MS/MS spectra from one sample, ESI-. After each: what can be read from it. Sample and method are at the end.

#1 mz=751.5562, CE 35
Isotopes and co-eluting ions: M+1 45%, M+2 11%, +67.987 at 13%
130.0865 : 5% "C6H12NO2-" | 168.1133 : 5% "C8H14N3O-" | 186.1240 : 5% "C8H16N3O2-" | 370.4502 : 4% | 425.2748 : 5% "C21H37N4O5-" | 448.3888 : 29% "C27H50N3O2-" | 466.3998 : 31% "C27H52N3O3-" | 496.4100 : 18% "C28H54N3O4-" | 617.5511 : 5% | 705.5509 : 100% "C40H73N4O6-"
Result: Tentative composition C41H75N4O8-. Elutes at 4.9 min.

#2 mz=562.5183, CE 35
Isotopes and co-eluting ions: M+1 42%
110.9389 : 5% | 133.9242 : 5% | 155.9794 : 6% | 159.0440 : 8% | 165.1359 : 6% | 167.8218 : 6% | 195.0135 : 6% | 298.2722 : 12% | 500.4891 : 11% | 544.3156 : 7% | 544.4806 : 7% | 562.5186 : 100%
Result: Tentative composition C36H68NO3-. A better scan would help confirm this. Elutes at 4.9 min.

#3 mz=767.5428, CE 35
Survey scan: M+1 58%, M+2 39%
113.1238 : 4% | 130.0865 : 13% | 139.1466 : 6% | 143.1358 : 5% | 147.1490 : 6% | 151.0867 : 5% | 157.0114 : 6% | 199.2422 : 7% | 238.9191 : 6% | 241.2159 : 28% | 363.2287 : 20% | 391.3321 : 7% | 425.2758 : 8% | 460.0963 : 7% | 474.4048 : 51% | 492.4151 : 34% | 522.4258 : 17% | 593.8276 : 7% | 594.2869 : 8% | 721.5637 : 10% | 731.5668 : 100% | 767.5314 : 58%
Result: No formula scored well. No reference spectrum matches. Elutes at 4.9 min.

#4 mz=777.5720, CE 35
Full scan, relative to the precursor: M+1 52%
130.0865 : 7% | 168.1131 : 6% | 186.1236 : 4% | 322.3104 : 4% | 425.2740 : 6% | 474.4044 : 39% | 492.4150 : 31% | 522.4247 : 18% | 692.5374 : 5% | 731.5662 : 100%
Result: Precursor loses CH2O2 to 731.5662. No formula scored well. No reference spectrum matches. Elutes at 4.9 min.

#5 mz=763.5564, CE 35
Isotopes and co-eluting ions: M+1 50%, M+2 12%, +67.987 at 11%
116.0708 : 5% "C5H10NO2-" | 168.1129 : 5% | 186.1234 : 4% | 397.2431 : 5% | 488.4196 : 26% "C32H56O3-•" | 506.4303 : 23% "C28H61NO4P-" | 536.4406 : 10% "C29H63NO5P-" | 717.5507 : 100% "C39H78N2O7P-"
Result: Tentative composition C40H80N2O9P-. A better scan would help confirm this. Elutes at 4.9 min.

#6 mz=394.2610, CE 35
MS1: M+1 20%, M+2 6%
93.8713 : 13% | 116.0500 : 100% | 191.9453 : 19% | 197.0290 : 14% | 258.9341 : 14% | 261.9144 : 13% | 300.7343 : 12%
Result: Formula candidates: C19H40NO5S- (score 0.26, explains 42%). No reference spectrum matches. Elutes at 4.9 min.

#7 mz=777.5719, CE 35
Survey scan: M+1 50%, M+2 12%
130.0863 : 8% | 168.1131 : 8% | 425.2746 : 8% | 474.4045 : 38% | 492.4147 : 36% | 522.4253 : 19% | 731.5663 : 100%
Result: Precursor loses CH2O2 to 731.5663. No formula scored well. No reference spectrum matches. Elutes at 4.9 min.

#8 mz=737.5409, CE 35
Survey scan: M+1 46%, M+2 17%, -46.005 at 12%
116.0707 : 5% "C5H10NO2-" | 397.2433 : 5% "C19H33N4O5-" | 462.4046 : 27% "C28H52N3O2-" | 480.4146 : 28% "C28H54N3O3-" | 510.4257 : 8% "C29H56N3O4-" | 691.5349 : 100% "C39H71N4O6-"
Result: Tentative composition C40H73N4O8-. Elutes at 4.9 min.

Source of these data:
Organism or sample type: Homo sapiens
MS platform: Obitrap ID-X Tribrid
Study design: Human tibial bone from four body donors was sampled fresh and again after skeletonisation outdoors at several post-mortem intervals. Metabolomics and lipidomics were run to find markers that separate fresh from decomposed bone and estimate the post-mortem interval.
Run details: method: HILIC, negative ESI, metabolomics; decomposition stage: Skeletonised; time: 872 days post-mortem; material: tibial bone; clinical group: deceased body donor
Dataset: The “ForensOMICS” approach to forensic post-mortem interval estimation: combining metabolomics, lipidomics and proteomics for the analysis human skeletal remains
